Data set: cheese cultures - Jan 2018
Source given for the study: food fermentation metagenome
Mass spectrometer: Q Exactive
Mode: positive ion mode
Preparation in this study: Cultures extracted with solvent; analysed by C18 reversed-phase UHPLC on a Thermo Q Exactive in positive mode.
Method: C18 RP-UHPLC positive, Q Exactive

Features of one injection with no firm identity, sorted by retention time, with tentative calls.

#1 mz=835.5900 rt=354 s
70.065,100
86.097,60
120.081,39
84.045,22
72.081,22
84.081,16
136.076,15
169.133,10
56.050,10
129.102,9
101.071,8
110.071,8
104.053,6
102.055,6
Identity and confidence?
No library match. Formula: undetermined. Fragments with one fitting formula: 169.133 C9H17N2O+, 136.076 C8H10NO+, 129.102 C6H13N2O+, 120.081 C8H10N+, 110.071 C5H8N3+, 102.055 C4H8NO2+, 101.071 C4H9N2O+, 86.097 C5H12N+, 84.081 C5H10N+, 84.045 C4H6NO+, 72.081 C4H10N+, 70.065 C4H8N+, 56.050 C3H6N+.

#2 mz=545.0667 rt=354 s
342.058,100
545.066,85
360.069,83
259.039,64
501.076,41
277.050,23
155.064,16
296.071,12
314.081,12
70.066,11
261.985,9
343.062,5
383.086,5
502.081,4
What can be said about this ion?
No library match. Formula: undetermined. Mass differences fit CO2 to 501.076. Fragments with one fitting formula: 70.066 C4H8N+.

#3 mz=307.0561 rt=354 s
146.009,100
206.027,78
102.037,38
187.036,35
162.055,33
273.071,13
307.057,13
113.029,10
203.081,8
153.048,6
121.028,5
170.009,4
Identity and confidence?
Tentative composition C14H15N2O2S2+. Estimated probability 0.50.
Peak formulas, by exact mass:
307.057 = C14H15N2O2S2+ (precursor)
206.027 = C10H8NO2S+
203.081 = C11H11N2O2+
187.036 = C7H11N2S2+
170.009 = C7H8NS2+
162.055 = C9H8NO2+
153.048 = C7H9N2S+
146.009 = C5H8NS2+
121.028 = C7H5O2+
102.037 = C4H8NS+

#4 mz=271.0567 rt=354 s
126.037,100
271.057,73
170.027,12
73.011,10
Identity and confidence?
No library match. Tentative formulas, best first: C11H15N2O2S2+ (95% of fragment height). Top candidate: [M+H]+ of C11H14N2O2S2. Assuming C11H15N2O2S2+: fragment formulas: 170.027 C7H8NO2S+, 126.037 C6H8NS+, 73.011 C3H5S+.

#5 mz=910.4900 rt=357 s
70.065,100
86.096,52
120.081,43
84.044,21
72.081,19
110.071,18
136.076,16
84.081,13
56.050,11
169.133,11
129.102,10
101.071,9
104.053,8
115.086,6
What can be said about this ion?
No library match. Formula: undetermined. Fragments with one fitting formula: 169.133 C9H17N2O+, 136.076 C8H10NO+, 129.102 C6H13N2O+, 120.081 C8H10N+, 115.086 C5H11N2O+, 110.071 C5H8N3+, 101.071 C4H9N2O+, 86.096 C5H12N+, 84.081 C5H10N+, 84.044 C4H6NO+, 72.081 C4H10N+, 70.065 C4H8N+, 56.050 C3H6N+.

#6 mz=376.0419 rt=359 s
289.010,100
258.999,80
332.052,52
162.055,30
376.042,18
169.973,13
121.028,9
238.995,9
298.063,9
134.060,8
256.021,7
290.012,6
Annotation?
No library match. Tentative formulas, best first: C16H14N3O4S2+ (94% of fragment height). Top candidate: [M+H]+ of C16H13N3O4S2. Assuming C16H14N3O4S2+: main product ions: 332.052 C15H14N3O2S2+, 298.063 C15H12N3O2S+, 289.010 C13H9N2O2S2+, 258.999 C12H7N2OS2+, 256.021 C9H10N3O2S2+, 238.995 C9H7N2O2S2+, 169.973 C6H4NOS2+, 162.055 C9H8NO2+, 134.060 C8H8NO+, 121.028 C7H5O2+. Mass differences fit CO2 to 332.052.

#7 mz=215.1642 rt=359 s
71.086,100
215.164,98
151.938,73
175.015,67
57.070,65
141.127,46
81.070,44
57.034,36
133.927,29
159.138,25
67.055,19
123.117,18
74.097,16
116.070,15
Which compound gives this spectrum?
Tentatively the lipid MG 9:0 (C12H24O4, [M+H-H2O]+). Estimated probability 0.59.
Peak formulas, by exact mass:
215.164 = C12H23O3+ (precursor)
159.138 = C9H19O2+ loss of C3H4O
141.127 = C9H17O+ loss of C3H6O2
123.117 = C9H15+ loss of C3H8O3
81.070 = C6H9+
71.086 = C5H11+
67.055 = C5H7+
57.070 = C4H9+
57.034 = C3H5O+

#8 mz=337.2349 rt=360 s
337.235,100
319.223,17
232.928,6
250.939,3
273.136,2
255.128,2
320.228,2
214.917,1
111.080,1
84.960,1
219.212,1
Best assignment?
Likely formula C18H34O4 ([M+Na]+, ion C18H34NaO4+). Estimated probability 0.73.
Peak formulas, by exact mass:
337.235 = C18H34NaO4+ (precursor)
319.223 = C18H32NaO3+ loss of H2O
111.080 = C7H11O+
